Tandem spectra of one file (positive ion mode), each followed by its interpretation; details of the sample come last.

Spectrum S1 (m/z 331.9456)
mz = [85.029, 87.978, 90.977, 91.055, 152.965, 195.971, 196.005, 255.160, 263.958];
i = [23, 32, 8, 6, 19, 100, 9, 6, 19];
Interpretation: Reads as inorganic or metal-containing ion. RT = 0.7 min

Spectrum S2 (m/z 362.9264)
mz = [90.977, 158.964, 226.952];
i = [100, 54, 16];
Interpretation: Likely salt cluster ion: C5H5O10Na6+. RT = 0.9 min

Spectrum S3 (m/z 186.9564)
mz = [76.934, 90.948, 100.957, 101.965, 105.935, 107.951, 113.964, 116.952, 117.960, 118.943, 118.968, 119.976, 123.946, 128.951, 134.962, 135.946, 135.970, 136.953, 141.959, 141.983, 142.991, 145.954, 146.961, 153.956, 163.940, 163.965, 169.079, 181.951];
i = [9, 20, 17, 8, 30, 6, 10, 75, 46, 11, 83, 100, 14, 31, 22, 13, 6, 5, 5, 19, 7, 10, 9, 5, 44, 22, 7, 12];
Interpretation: Reads as inorganic or metal-containing ion. RT = 1.1 min

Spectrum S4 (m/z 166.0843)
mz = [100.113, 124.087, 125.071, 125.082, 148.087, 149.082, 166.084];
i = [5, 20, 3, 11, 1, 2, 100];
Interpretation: Ion formula probably C7H13NNaO2+. May be an in-source fragment. RT = 1.1 min

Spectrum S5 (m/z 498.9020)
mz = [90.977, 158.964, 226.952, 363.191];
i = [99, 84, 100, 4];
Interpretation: Likely salt cluster ion: C7H3O10F6Na6+. RT = 0.8 min

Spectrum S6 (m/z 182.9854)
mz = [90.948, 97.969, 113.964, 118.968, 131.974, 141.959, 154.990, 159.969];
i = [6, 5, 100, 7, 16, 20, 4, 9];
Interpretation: Reads as inorganic or metal-containing ion. RT = 1.1 min

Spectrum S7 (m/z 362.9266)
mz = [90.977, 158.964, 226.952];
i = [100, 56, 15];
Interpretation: Likely salt cluster ion: C5H5O10Na6+. RT = 1.0 min

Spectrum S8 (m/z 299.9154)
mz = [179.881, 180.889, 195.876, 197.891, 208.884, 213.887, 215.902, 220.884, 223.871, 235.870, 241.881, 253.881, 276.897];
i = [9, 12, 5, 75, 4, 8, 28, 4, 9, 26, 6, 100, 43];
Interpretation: Reads as inorganic or metal-containing ion. RT = 1.2 min

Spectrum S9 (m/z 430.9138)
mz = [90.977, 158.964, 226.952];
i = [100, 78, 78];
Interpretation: Likely salt cluster ion: C6H6O12Na7+. RT = 0.7 min

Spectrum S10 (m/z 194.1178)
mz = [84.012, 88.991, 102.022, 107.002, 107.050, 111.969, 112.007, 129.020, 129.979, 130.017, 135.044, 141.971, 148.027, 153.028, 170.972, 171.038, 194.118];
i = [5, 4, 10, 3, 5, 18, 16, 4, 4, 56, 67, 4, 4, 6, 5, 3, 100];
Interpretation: Ion formula probably C11H16NO2+. RT = 1.1 min

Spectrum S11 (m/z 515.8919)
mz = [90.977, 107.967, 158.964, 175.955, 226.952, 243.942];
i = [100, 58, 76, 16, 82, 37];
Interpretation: Reads as inorganic or metal-containing ion. RT = 0.6 min

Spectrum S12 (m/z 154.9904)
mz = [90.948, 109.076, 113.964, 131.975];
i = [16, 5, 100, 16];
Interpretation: Likely iron adduct ion: FeC4H7N2O+. RT = 1.2 min

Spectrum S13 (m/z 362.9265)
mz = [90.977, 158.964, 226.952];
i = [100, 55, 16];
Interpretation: Likely salt cluster ion: C5H5O10Na6+. RT = 1.1 min

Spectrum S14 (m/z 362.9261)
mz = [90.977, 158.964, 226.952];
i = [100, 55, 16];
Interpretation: Likely salt cluster ion: C5H5O10Na6+. RT = 0.7 min

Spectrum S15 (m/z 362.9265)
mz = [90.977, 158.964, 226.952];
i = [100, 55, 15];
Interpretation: Likely salt cluster ion: C5H5O10Na6+. RT = 0.8 min

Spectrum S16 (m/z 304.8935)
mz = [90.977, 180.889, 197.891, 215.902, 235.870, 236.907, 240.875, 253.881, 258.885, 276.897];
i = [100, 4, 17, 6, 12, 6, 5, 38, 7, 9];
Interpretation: Reads as inorganic or metal-containing ion. RT = 1.1 min

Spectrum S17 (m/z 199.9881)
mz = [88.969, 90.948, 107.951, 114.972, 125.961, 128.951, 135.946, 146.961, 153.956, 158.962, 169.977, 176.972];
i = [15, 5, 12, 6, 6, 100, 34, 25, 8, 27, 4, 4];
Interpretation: Reads as inorganic or metal-containing ion. RT = 1.1 min

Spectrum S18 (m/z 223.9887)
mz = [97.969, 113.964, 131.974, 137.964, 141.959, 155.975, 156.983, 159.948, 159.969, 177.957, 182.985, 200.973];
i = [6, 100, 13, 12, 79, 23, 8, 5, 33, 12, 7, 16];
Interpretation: Reads as inorganic or metal-containing ion. RT = 1.1 min

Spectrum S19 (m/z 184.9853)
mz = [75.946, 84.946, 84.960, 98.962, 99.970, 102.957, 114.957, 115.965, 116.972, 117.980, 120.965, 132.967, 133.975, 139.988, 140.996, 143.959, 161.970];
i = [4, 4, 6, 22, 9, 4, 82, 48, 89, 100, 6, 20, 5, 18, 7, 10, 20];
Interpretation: Reads as inorganic or metal-containing ion. RT = 1.1 min

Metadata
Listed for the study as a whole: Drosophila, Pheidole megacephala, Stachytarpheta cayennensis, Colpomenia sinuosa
Instrument: Q Exactive
Extract: methanol-water (4:1)
Latitude and longitude as deposited: 21.64 N, 158.07 W
Method: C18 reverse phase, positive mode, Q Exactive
Material: insect
Project: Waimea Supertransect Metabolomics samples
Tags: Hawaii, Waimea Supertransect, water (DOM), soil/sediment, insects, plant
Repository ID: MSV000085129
